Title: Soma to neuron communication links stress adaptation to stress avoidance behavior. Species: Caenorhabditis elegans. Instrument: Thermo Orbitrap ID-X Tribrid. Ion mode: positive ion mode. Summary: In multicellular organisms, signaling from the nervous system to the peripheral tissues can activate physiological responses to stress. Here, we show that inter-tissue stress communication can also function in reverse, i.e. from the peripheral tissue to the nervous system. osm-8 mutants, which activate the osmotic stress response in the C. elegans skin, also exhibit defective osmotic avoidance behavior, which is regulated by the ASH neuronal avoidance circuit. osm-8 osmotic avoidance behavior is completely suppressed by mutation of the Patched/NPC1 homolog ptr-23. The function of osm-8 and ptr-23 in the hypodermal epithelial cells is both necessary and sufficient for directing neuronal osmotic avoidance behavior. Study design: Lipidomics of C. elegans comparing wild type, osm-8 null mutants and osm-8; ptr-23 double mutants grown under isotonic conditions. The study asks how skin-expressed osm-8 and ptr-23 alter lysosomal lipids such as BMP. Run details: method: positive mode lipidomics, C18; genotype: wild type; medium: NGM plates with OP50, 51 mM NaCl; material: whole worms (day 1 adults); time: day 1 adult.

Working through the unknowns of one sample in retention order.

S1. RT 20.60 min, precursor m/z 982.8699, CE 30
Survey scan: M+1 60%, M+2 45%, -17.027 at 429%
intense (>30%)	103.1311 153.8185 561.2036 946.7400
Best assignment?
Best ion formula, uncertain: C63H114NO6+. What was isolated is the M+2 isotope of that ion.

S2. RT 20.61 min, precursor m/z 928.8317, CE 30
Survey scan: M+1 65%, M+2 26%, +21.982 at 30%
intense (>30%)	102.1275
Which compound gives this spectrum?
Best ion formula, uncertain: C59H110NO6+. Likely class: Glycerolipids.

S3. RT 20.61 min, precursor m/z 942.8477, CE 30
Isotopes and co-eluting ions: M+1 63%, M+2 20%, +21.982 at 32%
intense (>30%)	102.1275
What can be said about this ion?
Best ion formula, uncertain: C60H112NO6+. A better scan would help confirm this.

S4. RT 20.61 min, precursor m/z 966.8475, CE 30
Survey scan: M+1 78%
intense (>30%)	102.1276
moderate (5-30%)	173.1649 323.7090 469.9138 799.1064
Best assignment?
Best ion formula, uncertain: C62H112NO6+.

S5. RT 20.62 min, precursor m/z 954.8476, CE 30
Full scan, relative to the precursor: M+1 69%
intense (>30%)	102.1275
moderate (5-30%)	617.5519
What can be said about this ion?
Best ion formula, uncertain: C61H112NO6+. A better scan would help confirm this.

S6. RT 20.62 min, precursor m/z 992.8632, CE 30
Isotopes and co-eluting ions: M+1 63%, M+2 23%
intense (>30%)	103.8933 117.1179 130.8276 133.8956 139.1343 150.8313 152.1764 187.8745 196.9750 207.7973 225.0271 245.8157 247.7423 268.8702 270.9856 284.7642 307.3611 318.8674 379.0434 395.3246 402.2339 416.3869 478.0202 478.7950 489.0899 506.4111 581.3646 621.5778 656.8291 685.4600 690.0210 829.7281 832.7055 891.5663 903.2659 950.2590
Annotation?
Best ion formula, uncertain: C64H114NO6+. Some main peaks are unassigned, so the spectrum may be mixed.

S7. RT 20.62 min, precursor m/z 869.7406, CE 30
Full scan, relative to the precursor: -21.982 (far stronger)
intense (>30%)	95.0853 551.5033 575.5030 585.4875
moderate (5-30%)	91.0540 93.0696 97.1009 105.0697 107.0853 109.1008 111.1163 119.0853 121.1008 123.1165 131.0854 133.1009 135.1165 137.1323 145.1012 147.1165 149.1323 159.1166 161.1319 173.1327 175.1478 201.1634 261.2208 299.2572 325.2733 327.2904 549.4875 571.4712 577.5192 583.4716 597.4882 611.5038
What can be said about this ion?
Best ion formula, uncertain: C55H98NO6+.

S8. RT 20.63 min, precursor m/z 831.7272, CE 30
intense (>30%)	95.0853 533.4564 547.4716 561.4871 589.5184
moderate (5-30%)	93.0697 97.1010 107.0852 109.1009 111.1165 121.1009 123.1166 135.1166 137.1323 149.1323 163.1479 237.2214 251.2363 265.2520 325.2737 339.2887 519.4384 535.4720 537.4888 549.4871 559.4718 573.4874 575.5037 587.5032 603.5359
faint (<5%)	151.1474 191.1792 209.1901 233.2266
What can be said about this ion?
Best ion formula, uncertain: C52H96NO6+.

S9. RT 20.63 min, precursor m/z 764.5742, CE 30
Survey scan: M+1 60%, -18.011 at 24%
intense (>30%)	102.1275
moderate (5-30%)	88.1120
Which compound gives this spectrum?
Low-mass fragments fit 102.1275 C6H16N+, 88.1120 C5H14N+.

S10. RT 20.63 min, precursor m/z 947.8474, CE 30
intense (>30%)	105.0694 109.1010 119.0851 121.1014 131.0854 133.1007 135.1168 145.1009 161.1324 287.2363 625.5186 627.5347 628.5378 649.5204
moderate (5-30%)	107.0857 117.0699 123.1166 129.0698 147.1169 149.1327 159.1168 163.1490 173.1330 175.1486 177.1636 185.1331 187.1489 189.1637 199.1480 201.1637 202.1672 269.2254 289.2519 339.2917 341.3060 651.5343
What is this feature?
Low-mass fragments fit 161.1324 C12H17+, 159.1168 C12H15+, 147.1169 C11H15+, 145.1009 C11H13+, 135.1168 C10H15+, 133.1007 C10H13+, 131.0854 C10H11+, 129.0698 C10H9+, 123.1166 C9H15+, 119.0851 C9H11+, 117.0699 C9H9+, 109.1010 C8H13+, 107.0857 C8H11+, 105.0694 C8H9+. The spectrum may be mixed.

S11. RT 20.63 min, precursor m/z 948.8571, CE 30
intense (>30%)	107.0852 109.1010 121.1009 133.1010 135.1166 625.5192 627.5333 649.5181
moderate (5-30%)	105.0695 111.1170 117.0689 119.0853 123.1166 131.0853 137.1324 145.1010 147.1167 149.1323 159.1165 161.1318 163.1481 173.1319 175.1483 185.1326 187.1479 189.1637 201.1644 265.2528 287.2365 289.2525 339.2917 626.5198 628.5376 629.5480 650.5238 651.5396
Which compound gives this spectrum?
Low-mass fragments fit 173.1319 C13H17+, 163.1481 C12H19+, 161.1318 C12H17+, 159.1165 C12H15+, 149.1323 C11H17+, 147.1167 C11H15+, 145.1010 C11H13+, 137.1324 C10H17+, 135.1166 C10H15+, 133.1010 C10H13+, 131.0853 C10H11+, 123.1166 C9H15+, 121.1009 C9H13+, 119.0853 C9H11+, 111.1170 C8H15+, 109.1010 C8H13+, 107.0852 C8H11+, 105.0695 C8H9+. The spectrum may be mixed.

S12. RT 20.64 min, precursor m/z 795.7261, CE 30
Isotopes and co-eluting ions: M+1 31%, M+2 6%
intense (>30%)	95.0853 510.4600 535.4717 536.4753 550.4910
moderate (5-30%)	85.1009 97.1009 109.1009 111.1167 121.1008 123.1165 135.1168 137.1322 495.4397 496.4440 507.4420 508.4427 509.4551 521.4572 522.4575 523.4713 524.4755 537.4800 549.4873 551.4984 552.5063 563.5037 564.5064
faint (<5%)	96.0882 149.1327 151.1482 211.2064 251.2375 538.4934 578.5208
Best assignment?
Ion formula C49H96NO6+; adduct and structure open. What was isolated is the M+1 isotope of that ion.

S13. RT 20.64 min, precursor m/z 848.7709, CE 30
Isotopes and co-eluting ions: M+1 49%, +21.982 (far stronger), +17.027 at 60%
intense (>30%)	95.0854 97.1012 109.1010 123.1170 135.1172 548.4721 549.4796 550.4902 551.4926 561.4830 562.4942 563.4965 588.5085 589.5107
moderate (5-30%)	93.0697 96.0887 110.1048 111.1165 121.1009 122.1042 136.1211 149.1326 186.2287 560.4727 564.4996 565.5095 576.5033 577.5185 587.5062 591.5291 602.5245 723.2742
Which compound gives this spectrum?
Best ion formula, uncertain: C53H102NO6+.

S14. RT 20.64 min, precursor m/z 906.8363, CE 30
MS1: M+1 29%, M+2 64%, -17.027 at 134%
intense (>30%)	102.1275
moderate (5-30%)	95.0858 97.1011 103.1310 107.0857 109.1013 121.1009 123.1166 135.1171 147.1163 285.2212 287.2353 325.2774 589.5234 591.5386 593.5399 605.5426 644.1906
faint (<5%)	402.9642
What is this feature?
Best ion formula, uncertain: C57H110NO6+. What was isolated is the M+2 isotope of that ion.

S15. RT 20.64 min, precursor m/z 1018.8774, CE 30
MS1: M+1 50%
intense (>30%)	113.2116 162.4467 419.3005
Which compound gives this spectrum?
Best ion formula, uncertain: C66H116NO6+. A better scan would help confirm this. Some main peaks are unassigned, so the spectrum may be mixed.

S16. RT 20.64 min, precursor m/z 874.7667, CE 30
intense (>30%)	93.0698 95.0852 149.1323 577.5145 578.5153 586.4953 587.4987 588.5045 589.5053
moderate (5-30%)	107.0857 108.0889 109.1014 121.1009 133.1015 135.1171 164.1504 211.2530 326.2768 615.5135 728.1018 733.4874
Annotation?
Low-mass fragments fit 149.1323 C11H17+, 121.1009 C9H13+, 109.1014 C8H13+, 107.0857 C8H11+, 95.0852 C7H11+, 93.0698 C7H9+. The spectrum may be mixed.
